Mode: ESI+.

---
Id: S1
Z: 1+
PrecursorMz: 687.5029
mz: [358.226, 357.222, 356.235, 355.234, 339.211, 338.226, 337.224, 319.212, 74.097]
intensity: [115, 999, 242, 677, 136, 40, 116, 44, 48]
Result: Best ion formula, uncertain: C36H72NaO10+. This ion alone may not settle the call. RT = 5.5 min

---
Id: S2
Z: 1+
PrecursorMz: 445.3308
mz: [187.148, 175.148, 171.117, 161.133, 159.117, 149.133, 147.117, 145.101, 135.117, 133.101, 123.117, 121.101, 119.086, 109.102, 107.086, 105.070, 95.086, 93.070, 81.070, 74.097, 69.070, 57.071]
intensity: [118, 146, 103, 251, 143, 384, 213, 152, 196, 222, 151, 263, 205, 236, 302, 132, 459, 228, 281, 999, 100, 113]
ion: ["C14H19+", "C13H19+", null, "C12H17+", null, "C11H17+", null, null, null, null, null, null, "C9H11+", "C8H13+", "C8H11+", "C8H9+", "C7H11+", "C7H9+", "C6H9+", null, "C5H9+", "C4H9+"]
Result: Best ion formula, uncertain: C28H45O4+. RT = 5.5 min

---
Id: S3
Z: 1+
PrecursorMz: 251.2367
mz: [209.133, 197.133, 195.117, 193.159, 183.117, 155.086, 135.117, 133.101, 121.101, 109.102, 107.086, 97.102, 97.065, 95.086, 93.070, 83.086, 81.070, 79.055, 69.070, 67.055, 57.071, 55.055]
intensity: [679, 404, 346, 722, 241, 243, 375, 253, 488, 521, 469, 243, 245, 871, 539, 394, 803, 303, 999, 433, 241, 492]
ion: [null, null, null, "C13H21O+ loss of C4H10", null, null, null, null, null, "C8H13+", "C8H11+", "C7H13+", "C6H9O+", "C7H11+", "C7H9+", "C6H11+", "C6H9+", "C6H7+", "C5H9+", "C5H7+", "C4H9+", "C4H7+"]
Result: Likely formula C17H30O ([M+H]+, ion C17H31O+). RT = 5.5 min

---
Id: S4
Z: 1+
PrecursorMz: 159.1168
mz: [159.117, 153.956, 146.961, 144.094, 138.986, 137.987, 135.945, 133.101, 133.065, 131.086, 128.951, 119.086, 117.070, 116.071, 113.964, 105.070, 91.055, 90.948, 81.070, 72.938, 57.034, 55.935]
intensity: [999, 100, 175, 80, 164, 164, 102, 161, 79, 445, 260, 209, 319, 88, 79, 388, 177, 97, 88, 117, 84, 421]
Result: Ion formula C12H15+; adduct and structure open. RT = 5.6 min

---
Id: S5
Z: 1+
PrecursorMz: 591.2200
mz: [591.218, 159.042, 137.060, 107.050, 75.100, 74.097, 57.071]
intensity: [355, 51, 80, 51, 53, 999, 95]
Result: Small ions: 137.060 C8H9O2+, 107.050 C7H7O+. RT = 5.6 min

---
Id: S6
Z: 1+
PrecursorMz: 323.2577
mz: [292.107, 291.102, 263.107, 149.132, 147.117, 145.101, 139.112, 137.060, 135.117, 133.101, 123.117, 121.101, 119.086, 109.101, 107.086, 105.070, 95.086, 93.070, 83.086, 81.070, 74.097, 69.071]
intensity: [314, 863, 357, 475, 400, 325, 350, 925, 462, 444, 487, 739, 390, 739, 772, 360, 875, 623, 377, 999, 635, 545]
ion: [null, null, null, "C11H17+", null, null, "C9H15O+", "C8H9O2+", null, null, null, null, "C9H11+", "C8H13+", "C8H11+", "C8H9+", "C7H11+", "C7H9+", "C6H11+", "C6H9+", null, "C5H9+"]
Result: Likely formula C20H34O3 ([M+H]+, ion C20H35O3+). RT = 5.6 min

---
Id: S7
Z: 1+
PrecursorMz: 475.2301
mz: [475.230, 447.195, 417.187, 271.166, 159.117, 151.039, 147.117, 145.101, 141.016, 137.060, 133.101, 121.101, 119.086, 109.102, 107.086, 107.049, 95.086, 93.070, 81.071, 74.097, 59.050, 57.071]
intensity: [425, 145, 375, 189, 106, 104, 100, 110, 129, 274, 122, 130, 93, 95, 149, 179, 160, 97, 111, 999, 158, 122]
ion: ["C24H36NaO8+ precursor", null, null, "C16H24NaO2+", null, "C8H7O3+", null, null, "C4H6NaO4+", "C8H9O2+", null, null, "C9H11+", "C8H13+", "C8H11+", "C7H7O+", "C7H11+", "C7H9+", "C6H9+", null, "C3H7O+", "C4H9+"]
Result: Likely formula C24H36O8 ([M+Na]+, ion C24H36NaO8+). This ion alone may not settle the call. RT = 5.6 min

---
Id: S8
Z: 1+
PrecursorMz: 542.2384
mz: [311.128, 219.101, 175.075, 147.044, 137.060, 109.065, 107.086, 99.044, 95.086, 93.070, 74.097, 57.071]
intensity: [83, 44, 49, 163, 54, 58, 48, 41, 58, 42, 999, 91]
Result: Small ions: 109.065 C7H9O+, 95.086 C7H11+. RT = 5.7 min

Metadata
Source given for the study: environmental samples
Instrument: Q Exactive HF
Preparation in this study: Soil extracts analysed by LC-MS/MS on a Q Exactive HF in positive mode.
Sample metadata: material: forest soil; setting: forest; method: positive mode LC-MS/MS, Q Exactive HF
Dataset: Tuebingen Forest Soil Meta-Metabolome
